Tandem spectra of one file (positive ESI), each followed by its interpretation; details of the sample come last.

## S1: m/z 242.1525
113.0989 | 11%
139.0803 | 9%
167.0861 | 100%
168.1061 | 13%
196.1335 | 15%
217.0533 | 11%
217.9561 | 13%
Tentative composition C16H20NO+. This scan alone may not settle the call. RT = 3.6 min.
Peak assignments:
  167.0861 C13H11+ (loss of C3H9NO)

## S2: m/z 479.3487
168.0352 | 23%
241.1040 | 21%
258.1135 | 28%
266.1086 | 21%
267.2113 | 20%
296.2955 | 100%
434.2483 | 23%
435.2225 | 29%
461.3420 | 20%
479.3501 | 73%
Tentative composition C24H51N2O5S+. This scan alone may not settle the call. RT = 5.8 min

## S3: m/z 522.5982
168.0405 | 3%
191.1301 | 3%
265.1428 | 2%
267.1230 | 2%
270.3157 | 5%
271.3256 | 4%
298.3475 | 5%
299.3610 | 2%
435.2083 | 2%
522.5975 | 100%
Tentative composition C36H76N+. RT = 8.1 min

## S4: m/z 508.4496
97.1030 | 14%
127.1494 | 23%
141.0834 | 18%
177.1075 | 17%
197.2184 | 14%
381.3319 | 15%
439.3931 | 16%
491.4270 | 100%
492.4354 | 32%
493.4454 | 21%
Candidate ion formulas, none certain: C35H58NO+ 0.13. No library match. RT = 8.4 min

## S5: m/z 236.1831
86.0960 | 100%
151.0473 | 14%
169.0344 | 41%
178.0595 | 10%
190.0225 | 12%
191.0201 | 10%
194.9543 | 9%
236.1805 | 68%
Ion C14H23N2O+, likely [M+H]+ of C14H22N2O; structure open. What was isolated is the M+1 isotope of that ion. RT = 9.8 min

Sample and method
Species: Homo sapiens
Acquired on: maXis
Preparation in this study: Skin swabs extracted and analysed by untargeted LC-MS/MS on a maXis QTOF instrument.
Material: skin swab
Clinical group: psoriasis
Title: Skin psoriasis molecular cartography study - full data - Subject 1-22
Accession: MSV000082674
